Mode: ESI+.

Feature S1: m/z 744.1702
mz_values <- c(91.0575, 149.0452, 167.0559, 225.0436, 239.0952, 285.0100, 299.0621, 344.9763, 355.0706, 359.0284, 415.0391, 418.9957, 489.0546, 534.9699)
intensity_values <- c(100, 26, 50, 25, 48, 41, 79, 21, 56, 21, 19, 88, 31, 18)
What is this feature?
Reads as siloxane background ion. Confidence 0.95. RT = 782 s

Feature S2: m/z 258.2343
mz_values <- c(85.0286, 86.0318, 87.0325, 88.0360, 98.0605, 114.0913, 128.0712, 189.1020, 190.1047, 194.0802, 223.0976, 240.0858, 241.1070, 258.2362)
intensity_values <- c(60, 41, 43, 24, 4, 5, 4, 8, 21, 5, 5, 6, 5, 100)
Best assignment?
No annotation. RT = 91 s

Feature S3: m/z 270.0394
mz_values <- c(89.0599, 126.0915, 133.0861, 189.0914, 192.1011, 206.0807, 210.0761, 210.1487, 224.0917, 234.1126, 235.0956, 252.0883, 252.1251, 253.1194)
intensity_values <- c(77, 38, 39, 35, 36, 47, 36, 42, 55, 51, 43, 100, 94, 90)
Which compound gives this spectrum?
Small ions: 133.0861 C6H13O3+, 89.0599 C4H9O2+. RT = 168 s

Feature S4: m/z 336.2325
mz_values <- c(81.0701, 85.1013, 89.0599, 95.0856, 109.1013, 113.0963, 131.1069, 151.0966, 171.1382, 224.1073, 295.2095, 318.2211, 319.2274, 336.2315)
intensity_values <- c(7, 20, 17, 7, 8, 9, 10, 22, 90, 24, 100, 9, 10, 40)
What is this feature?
Small ions: 171.1382 C10H19O2+, 131.1069 C7H15O2+, 113.0963 C7H13O+, 109.1013 C8H13+, 95.0856 C7H11+, 89.0599 C4H9O2+, 85.1013 C6H13+, 81.0701 C6H9+. RT = 638 s

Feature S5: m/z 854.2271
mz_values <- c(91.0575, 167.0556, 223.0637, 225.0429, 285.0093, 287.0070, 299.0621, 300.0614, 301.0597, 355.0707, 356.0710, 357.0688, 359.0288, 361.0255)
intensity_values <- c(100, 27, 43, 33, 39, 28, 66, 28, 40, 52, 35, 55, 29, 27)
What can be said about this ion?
No annotation. RT = 732 s

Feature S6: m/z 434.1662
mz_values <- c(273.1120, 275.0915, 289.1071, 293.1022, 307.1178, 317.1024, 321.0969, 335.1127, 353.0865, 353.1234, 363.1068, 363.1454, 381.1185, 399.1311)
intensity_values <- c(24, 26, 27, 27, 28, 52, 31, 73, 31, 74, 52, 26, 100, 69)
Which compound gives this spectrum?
Tentative composition C18H28NO11+. Confidence 0.87. RT = 184 s.
Peak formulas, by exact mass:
  m/z 381.1185 C18H21O9+
  m/z 363.1068 C18H19O8+
  m/z 353.1234 C17H21O8+
  m/z 353.0865 C16H17O9+
  m/z 335.1127 C17H19O7+
  m/z 321.0969 C16H17O7+
  m/z 317.1024 C17H17O6+
  m/z 307.1178 C16H19O6+
  m/z 293.1022 C15H17O6+
  m/z 289.1071 C16H17O5+
  m/z 275.0915 C15H15O5+
  m/z 273.1120 C16H17O4+

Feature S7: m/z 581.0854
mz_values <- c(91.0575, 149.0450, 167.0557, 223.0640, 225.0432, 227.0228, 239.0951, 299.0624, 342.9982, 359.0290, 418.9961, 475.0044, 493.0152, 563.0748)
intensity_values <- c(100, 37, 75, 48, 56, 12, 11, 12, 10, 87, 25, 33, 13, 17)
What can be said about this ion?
Reads as siloxane background ion. Confidence 0.95. RT = 663 s

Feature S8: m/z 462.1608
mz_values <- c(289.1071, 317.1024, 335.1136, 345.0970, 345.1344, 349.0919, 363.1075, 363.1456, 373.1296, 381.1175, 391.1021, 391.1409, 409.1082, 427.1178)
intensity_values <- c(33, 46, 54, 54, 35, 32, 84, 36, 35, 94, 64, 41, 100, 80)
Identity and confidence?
Ion C19H28NO12+, likely [M+NH4]+ of C19H24O12; structure open. Confidence 0.91. RT = 192 s.
Peak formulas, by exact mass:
  m/z 391.1021 C19H19O9+
  m/z 381.1175 C18H21O9+
  m/z 363.1075 C18H19O8+
  m/z 349.0919 C17H17O8+
  m/z 345.0970 C18H17O7+
  m/z 335.1136 C17H19O7+
  m/z 317.1024 C17H17O6+
  m/z 289.1071 C16H17O5+

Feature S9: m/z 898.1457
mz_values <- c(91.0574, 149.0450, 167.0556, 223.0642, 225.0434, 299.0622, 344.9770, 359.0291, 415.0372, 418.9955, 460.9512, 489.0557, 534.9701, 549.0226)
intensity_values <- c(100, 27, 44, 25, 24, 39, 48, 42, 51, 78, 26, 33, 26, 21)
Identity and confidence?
Reads as siloxane background ion. Confidence 0.95. RT = 708 s

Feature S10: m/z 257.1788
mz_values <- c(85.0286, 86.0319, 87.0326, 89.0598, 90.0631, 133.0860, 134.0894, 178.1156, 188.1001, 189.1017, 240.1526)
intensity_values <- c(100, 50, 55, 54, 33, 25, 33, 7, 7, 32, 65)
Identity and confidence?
Tentative composition C10H26NO6+. What was isolated is the M+1 isotope of that ion. Confidence 0.84. RT = 147 s

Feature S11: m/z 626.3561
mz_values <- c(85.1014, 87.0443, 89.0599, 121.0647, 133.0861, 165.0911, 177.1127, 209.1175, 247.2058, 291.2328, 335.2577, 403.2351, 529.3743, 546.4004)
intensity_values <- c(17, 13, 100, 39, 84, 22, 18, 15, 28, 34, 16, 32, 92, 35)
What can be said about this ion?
Tentative composition C29H56NO11S+. Confidence 0.88. RT = 776 s.
Peak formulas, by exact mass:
  m/z 546.4004 C29H56NO8+
  m/z 529.3743 C29H53O8+
  m/z 335.2577 C21H35O3+
  m/z 291.2328 C19H31O2+
  m/z 247.2058 C17H27O+
  m/z 209.1175 C12H17O3+
  m/z 177.1127 C8H17O4+
  m/z 165.0911 C10H13O2+
  m/z 133.0861 C6H13O3+
  m/z 121.0647 C8H9O+
  m/z 89.0599 C4H9O2+
  m/z 87.0443 C4H7O2+
  m/z 85.1014 C6H13+

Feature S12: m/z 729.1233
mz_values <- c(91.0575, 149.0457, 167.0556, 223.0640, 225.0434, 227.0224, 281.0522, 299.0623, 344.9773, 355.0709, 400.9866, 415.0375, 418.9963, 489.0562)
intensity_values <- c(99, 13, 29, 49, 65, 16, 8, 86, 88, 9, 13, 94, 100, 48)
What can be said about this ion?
Reads as siloxane background ion. Confidence 0.95. RT = 691 s

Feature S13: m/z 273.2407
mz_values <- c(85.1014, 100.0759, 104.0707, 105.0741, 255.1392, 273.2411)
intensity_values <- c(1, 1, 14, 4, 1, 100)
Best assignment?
Small ions: 85.1014 C6H13+. RT = 544 s

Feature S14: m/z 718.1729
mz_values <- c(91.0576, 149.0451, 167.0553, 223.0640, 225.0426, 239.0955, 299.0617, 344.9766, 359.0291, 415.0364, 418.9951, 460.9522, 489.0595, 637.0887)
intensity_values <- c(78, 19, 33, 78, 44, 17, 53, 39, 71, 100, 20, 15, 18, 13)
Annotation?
Reads as siloxane background ion. Confidence 0.95. RT = 671 s

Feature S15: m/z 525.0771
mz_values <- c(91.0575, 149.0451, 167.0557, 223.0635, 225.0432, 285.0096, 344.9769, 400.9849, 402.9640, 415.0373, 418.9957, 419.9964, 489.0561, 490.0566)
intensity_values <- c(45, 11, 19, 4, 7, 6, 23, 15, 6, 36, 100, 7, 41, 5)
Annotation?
Neutral losses: 2 H2O to 489.0561. Small ions: 149.0451 C5H9O5+. RT = 640 s

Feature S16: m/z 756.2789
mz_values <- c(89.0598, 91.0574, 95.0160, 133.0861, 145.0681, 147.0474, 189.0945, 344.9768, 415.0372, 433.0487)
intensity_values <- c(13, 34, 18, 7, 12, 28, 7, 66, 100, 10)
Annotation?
Small ions: 133.0861 C6H13O3+, 89.0598 C4H9O2+. RT = 685 s

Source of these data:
Source given for the study: environmental samples
Mass spectrometer: Q Exactive
Study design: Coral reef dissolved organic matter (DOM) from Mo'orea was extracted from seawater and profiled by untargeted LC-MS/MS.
Material: seawater DOM (PPL extract)
Setting: coral reef, Mo'orea
Method: Q Exactive LC-MS/MS, PPL extract
Study: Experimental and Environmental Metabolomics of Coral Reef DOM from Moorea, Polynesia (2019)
